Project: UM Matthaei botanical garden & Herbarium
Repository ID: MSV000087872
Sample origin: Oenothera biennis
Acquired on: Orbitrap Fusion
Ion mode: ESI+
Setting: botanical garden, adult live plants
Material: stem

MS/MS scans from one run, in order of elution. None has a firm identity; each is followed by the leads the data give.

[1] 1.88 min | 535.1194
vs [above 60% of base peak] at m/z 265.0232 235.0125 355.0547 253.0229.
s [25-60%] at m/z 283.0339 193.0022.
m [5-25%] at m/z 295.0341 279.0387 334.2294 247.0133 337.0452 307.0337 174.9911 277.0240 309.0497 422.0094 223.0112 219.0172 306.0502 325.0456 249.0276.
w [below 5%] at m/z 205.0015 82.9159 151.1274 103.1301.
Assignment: Neutral losses: C6H12O6 to 355.0547.

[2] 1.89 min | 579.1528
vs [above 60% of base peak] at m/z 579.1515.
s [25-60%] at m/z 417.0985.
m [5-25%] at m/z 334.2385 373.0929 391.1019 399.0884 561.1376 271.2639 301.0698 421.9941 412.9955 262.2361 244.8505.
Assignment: Neutral losses: C6H10O5 to 417.0985, C6H12O6 to 399.0884.

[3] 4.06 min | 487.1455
vs [above 60% of base peak] at m/z 169.0497 [C8H9O4+].
s [25-60%] at m/z 139.0391 [C7H7O3+].
m [5-25%] at m/z 157.0498 [C7H9O4+] 121.0287 [C7H5O2+] 83.0498 [C5H7O+] 127.0391 [C6H7O3+] 283.0815 [C13H15O7+] 301.0925 [C13H17O8+] 97.0288 [C5H5O2+] 255.0862 [C12H15O6+] 111.0443 [C6H7O2+].
w [below 5%] at m/z 211.0595 [C10H11O5+] 334.1792 145.0496 [C6H9O4+] 289.0698 265.0702 109.0288 333.0804 319.1037.
Assignment: Tentative composition C21H27O13+. (p = 0.59)

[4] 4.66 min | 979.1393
vs [above 60% of base peak] at m/z 325.0320 [C15H10NaO7+] 501.0641 [C21H18NaO13+].
m [5-25%] at m/z 199.0217 [C6H8NaO6+] 334.1713 746.4334 334.1374 334.2041.
w [below 5%] at m/z 528.0845 307.0998 [C10H20NaO9+] 364.0941 353.9139 82.9328.
Assignment: Tentative composition C42H36NaO26+. Likely class: Tannins. (p = 0.81)

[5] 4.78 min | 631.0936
vs [above 60% of base peak] at m/z 303.0501 [C15H11O7+] 153.0184 [C7H5O4+].
s [25-60%] at m/z 265.0345 [C12H9O7+] 267.0501 [C12H11O7+] 237.0396 [C11H9O6+].
m [5-25%] at m/z 329.0507 [C13H13O10+] 209.0447 [C10H9O5+] 195.0290 [C9H7O5+] 207.0287 [C10H7O5+] 236.0316 [C11H8O6+•] 311.0403 [C13H11O9+] 249.0396 [C12H9O6+] 275.0187 [C13H7O7+] 191.0342 [C10H7O4+] 247.0236 [C12H7O6+] 183.0289 [C8H7O5+].
w [below 5%] at m/z 221.0442 219.0288 193.0497.
Assignment: Tentatively O=C(OC1C(Oc2c(-c3ccc(O)c(O)c3)oc3cc(O)cc(O)c3c2=O)OC(C(=O)O)C(O)C1O)c1cc(O)c(O)c(O)c1 or a related isomer (C28H22O17, [M+H]+). Likely class: Flavonoids. (p = 0.52).
Ranked candidates for C28H22O17 [M+H]+: O=C(OC1C(Oc2c(-c3ccc(O)c(O)c3)oc3cc(O)cc(O)c3c2=O)OC(C(=O)O)C(O)C1O)c1cc(O)c(O)c(O)c1 0.35; not listed 0.65

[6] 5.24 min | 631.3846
vs [above 60% of base peak] at m/z 303.0500 [C15H11O7+] 153.0184 [C7H5O4+].
s [25-60%] at m/z 265.0349 [C12H9O7+] 267.0500 [C12H11O7+] 329.0507 237.0391 [C11H9O6+].
m [5-25%] at m/z 405.3158 [C29H41O+] 209.0447 [C10H9O5+] 455.0616 407.3299 [C29H43O+] 451.3221 [C30H43O3+] 311.0382 423.3258 [C29H43O2+] 201.1649 [C15H21+] 236.0325 187.1478 [C14H19+] 469.3326 [C30H45O4+] 334.1866 195.0291 [C9H7O5+] 213.1634 [C16H21+] 207.0289 [C10H7O5+] 433.3093 [C30H41O2+] 205.1586 [C14H21O+] 334.1533 173.1323 [C13H17+] 249.1481 [C15H21O3+] 249.0388 [C12H9O6+] 191.1428 [C13H19O+] 189.1645 [C14H21+] 267.2118 [C20H27+] 145.1001.
w [below 5%] at m/z 360.6842 100.9852.
Assignment: Tentative composition C36H55O9+. (p = 0.80)

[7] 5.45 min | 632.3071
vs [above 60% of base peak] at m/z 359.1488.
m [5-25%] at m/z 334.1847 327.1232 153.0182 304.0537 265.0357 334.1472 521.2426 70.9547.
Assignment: Ranked ion formulas (unconfirmed): C33H46NO11+, score 0.55. Under C33H46NO11+: fragment formulas: 359.1488 C20H23O6+, 334.1847 C15H28NO7+, 327.1232 C19H19O5+, 265.0357 C12H9O7+, 153.0182 C7H5O4+.

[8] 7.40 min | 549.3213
vs [above 60% of base peak] at m/z 135.0806 [C9H11O+].
s [25-60%] at m/z 325.1800 [C21H25O3+].
m [5-25%] at m/z 265.1800 [C16H25O3+] 173.0963 [C12H13O+] 207.0991 177.0885 253.1411 209.1171 [C12H17O3+] 223.1306 191.1068 [C12H15O2+].
w [below 5%] at m/z 327.1965 [C21H27O3+] 549.3187 [C34H45O6+ (precursor)] 163.0728 131.1070 [C7H15O2+] 239.1254 107.0497.
Assignment: Tentative composition C34H45O6+. (p = 0.54)

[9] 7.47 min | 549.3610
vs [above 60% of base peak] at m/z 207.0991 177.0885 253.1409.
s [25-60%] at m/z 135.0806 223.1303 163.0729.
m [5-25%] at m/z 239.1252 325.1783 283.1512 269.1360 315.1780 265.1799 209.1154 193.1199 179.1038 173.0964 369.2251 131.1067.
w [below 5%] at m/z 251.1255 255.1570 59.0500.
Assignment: Ranked ion formulas (unconfirmed): C26H54NaO10+, score 0.12. Fragments with one fitting formula: 135.0806 C9H11O+.

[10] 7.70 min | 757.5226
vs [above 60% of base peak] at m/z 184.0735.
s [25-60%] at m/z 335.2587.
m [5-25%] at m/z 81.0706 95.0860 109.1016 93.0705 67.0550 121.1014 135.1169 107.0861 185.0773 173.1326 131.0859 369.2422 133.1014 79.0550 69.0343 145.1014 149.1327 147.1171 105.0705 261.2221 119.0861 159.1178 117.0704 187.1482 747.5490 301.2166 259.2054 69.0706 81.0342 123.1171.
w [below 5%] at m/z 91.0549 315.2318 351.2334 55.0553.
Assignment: Ranked ion formulas (unconfirmed): C45H73O9+, score 0.18. Fragments with one fitting formula: 173.1326 C13H17+, 149.1327 C11H17+, 147.1171 C11H15+, 145.1014 C11H13+, 135.1169 C10H15+, 133.1014 C10H13+, 131.0859 C10H11+, 123.1171 C9H15+, 121.1014 C9H13+, 119.0861 C9H11+, 117.0704 C9H9+, 109.1016 C8H13+, 107.0861 C8H11+, 105.0705 C8H9+, 95.0860 C7H11+, 93.0705 C7H9+, 81.0706 C6H9+, 81.0342 C5H5O+, 79.0550 C6H7+, 69.0706 C5H9+, 69.0343 C4H5O+, 67.0550 C5H7+.

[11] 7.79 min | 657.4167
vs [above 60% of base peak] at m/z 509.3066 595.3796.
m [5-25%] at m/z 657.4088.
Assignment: Tentative composition C37H60NaO8+. What was isolated is the M+2 isotope of that ion. (p = 0.66)

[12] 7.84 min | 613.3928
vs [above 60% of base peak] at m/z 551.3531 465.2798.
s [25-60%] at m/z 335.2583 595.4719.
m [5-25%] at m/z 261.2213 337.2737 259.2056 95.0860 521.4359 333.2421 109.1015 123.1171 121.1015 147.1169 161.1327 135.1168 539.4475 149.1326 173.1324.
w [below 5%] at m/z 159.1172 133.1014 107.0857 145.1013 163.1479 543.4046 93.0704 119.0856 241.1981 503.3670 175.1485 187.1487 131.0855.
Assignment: Fragments with one fitting formula: 173.1324 C13H17+, 161.1327 C12H17+, 149.1326 C11H17+, 147.1169 C11H15+, 135.1168 C10H15+, 123.1171 C9H15+, 121.1015 C9H13+, 109.1015 C8H13+, 95.0860 C7H11+.

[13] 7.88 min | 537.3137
vs [above 60% of base peak] at m/z 537.3122 [C33H46O4P+ (precursor)] 467.2352 [C28H36O4P+ loss of C5H10].
s [25-60%] at m/z 397.1568 [C23H26O4P+] 282.2791.
m [5-25%] at m/z 299.3056 281.2952 327.0782 [C18H16O4P+] 71.0863 [C5H11+].
w [below 5%] at m/z 207.0992 253.1408.
Assignment: Tentative composition C33H46O4P+. (p = 0.51).
Ranked candidates for C33H45O4P [M+H]+: tris[4-(2-methylbutan-2-yl)phenyl] phosphate, CCC(C)(C)c1ccc(OP(=O)(Oc2ccc(C(C)(C)CC)cc2)Oc2ccc(C(C)(C)CC)cc2)cc1 0.51; not listed 0.49

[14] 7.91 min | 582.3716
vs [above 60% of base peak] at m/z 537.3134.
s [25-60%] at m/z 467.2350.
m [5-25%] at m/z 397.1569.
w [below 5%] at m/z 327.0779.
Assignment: Ranked ion formulas (unconfirmed): C35H53NO4P+, score 0.08. Neutral losses: C2H7N to 537.3134.

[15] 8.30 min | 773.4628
vs [above 60% of base peak] at m/z 135.0806 [C9H11O+].
s [25-60%] at m/z 265.1800 [C16H25O3+] 325.1800 [C21H25O3+].
m [5-25%] at m/z 549.3217 [C34H45O6+] 327.1955 [C21H27O3+] 173.0964 [C12H13O+] 191.1067 [C12H15O2+] 131.1070 [C7H15O2+].
w [below 5%] at m/z 209.1177 [C12H17O3+] 75.0446 [C3H7O2+] 159.0805 175.1118 161.0963.
Assignment: Tentative composition C47H65O9+. (p = 0.53).
Ranked candidates for C47H64O9 [M+H]+: CCCCOCC(O)COc1ccc(C(C)(C)c2ccc(OCC(O)COc3ccc(C(C)(C)c4ccc(OCC(O)COCCCC)cc4)cc3)cc2)cc1 (in silico) 0.14; not listed 0.86

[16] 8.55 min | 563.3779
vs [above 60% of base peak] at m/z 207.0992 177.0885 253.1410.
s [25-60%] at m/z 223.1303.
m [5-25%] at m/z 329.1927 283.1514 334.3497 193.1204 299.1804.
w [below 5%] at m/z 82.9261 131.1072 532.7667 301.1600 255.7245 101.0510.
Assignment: Ranked ion formulas (unconfirmed): C27H56NaO10+, score 0.30.
